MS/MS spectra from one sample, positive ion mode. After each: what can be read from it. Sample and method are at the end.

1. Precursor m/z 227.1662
top, >50%: 105.0355 [C7H5O+ loss of C6H18O2] / 149.0602 | mid, 4-15%: 77.0413 / 91.0553 [C7H7+ loss of C6H16O3] / 95.0511 [C6H7O+ loss of C7H16O2] / 99.0473 / 107.0840 / 109.0662 [C7H9O+ loss of C6H14O2] / 119.0867 [C9H11+ loss of C4H12O3] / 121.0998 [C9H13+ loss of C4H10O3] / 123.1177 [C9H15+ loss of C4H8O3] / 127.0759 [C7H11O2+ loss of C6H12O] / 131.0845 [C10H11+ loss of C3H12O3] / 143.0850 [C11H11+ loss of C2H12O3] / 147.1186 [C11H15+ loss of C2H8O3] / 149.0996 / 150.0650 / 151.1126 [C10H15O+ loss of C3H8O2] / 197.0153
What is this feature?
Ion formula probably C13H23O3+. Another ion of the same compound would help confirm this. Estimated probability 0.75. It comes off at 4.4 min.

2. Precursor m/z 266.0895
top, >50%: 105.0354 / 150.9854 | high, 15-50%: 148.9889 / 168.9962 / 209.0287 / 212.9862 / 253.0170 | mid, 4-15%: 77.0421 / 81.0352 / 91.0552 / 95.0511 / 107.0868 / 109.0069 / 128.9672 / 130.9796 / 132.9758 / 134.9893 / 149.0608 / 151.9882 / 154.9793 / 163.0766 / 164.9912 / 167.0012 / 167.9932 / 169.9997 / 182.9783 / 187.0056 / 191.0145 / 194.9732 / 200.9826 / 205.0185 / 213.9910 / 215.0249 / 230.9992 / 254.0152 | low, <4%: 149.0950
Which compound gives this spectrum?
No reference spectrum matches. Formula: undetermined. Low-mass fragments fit 107.0868 C8H11+, 95.0511 C6H7O+. It comes off at 4.6 min.

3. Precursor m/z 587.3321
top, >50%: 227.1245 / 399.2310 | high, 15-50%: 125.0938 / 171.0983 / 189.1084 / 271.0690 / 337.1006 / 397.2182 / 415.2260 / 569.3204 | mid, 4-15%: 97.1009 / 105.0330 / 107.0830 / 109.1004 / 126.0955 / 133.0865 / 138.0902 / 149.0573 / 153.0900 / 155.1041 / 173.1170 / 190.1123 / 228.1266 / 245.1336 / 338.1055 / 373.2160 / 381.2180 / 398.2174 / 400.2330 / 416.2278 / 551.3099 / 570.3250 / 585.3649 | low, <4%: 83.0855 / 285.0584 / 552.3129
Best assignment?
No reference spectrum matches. Formula: undetermined. Neutral losses: H2O to 569.3204. Low-mass fragments fit 97.1009 C7H13+. It comes off at 6.3 min.

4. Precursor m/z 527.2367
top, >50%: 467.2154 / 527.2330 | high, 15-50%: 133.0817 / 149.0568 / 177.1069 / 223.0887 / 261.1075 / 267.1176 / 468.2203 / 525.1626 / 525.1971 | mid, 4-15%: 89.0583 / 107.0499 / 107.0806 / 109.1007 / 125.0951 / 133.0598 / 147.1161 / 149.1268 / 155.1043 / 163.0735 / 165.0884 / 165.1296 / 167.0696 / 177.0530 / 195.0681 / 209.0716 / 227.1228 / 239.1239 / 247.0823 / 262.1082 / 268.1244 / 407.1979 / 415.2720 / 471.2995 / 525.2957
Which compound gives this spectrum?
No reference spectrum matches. Formula: undetermined. Neutral losses: C2H4O2 to 467.2154. Low-mass fragments fit 107.0806 C3H11N2O2+, 89.0583 C4H9O2+. Often a marker: 89.0583 (polyethylene glycol unit); isomers are possible. It comes off at 6.5 min.

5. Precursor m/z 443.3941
top, >50%: 107.0870 [C8H11+] / 109.1036 / 121.1046 / 133.1029 [C10H13+] / 135.1184 [C10H15+] / 149.1337 [C11H17+] / 159.1196 / 287.2016 [C19H27O2+ loss of C11H24] / 389.1753 / 427.3630 [C29H47O2+ loss of CH4] / 441.3255 | high, 15-50%: 81.0700 [C6H9+] / 93.0707 [C7H9+] / 95.0880 / 105.0725 / 123.1170 [C9H15+] / 137.1335 [C10H17+] / 145.1031 [C11H13+] / 147.1185 [C11H15+] / 161.0982 [C11H13O+] / 161.1361 / 163.1530 / 173.0979 [C12H13O+] / 175.1128 [C12H15O+] / 175.1502 [C13H19+] / 177.1668 / 191.1093 [C12H15O2+] / 191.1783 [C14H23+] / 201.1652 [C15H21+] / 259.0384 / 269.2299 [C20H29+ loss of C10H22O2] / 299.2422 / 333.1097 / 409.3533 / 423.3611 / 441.3727
Best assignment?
The ion is C30H51O2+. Estimated probability 0.93. It comes off at 8.3 min.
Possible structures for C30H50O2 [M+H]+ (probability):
3-epi-glochidiol, C=C(C)C1CCC2(C)CCC3(C)C(CCC4C5(C)C(O)CC(O)C(C)(C)C5CCC43C)C12: 9%
Betulin, C=C(C)C1CCC2(CO)CCC3(C)C(CCC4C5(C)CCC(O)C(C)(C)C5CCC43C)C12: 7%
Lup-20(29)-ene-2alpha,3beta-diol, C=C(C)C1CCC2(C)CCC3(C)C(CCC4C5(C)CC(O)C(O)C(C)(C)C5CCC43C)C12: 4%
none of these: 80%

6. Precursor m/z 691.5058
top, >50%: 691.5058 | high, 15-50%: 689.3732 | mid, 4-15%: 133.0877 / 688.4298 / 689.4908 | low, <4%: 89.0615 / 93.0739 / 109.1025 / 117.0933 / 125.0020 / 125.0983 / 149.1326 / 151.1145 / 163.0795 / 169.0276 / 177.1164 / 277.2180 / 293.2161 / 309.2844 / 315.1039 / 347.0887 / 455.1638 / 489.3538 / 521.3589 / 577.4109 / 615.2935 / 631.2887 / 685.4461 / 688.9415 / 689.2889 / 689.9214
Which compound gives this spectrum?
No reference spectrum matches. Formula: undetermined. Low-mass fragments fit 125.0983 C8H13O+, 117.0933 C6H13O2+, 109.1025 C8H13+, 89.0615 C4H9O2+. It comes off at 8.4 min.

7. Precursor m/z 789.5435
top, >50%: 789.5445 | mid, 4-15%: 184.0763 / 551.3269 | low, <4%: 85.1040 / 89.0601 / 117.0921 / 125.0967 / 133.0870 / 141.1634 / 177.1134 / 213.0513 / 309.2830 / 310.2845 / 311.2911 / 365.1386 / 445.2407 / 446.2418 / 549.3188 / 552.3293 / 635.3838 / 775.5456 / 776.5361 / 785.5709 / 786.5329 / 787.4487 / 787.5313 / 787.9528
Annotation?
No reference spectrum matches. Formula: undetermined. Low-mass fragments fit 141.1634 C10H21+, 89.0601 C4H9O2+. It comes off at 8.4 min.

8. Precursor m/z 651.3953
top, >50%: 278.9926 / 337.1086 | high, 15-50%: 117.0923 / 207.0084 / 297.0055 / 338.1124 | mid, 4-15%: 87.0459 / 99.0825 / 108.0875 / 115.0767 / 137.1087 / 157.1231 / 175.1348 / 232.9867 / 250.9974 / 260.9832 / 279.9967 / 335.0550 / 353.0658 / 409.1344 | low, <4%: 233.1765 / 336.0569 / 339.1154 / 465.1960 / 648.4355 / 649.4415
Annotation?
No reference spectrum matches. Formula: undetermined. Low-mass fragments fit 137.1087 C8H13N2+, 99.0825 C6H11O+, 87.0459 C4H7O2+. It comes off at 8.9 min.

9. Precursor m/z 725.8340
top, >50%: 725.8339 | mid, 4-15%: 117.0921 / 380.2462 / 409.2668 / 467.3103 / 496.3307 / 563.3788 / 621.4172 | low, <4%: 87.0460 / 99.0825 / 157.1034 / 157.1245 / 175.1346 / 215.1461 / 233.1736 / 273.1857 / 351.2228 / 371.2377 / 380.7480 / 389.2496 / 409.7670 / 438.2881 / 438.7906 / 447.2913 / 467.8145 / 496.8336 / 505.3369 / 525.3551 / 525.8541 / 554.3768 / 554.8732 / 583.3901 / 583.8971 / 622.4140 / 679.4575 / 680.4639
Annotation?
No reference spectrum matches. Formula: undetermined. Low-mass fragments fit 157.1245 C9H17O2+, 99.0825 C6H11O+, 87.0460 C4H7O2+. It comes off at 12.1 min.

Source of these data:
Organism or sample type: Homo sapiens
Mass spectrometer: maXis
Preparation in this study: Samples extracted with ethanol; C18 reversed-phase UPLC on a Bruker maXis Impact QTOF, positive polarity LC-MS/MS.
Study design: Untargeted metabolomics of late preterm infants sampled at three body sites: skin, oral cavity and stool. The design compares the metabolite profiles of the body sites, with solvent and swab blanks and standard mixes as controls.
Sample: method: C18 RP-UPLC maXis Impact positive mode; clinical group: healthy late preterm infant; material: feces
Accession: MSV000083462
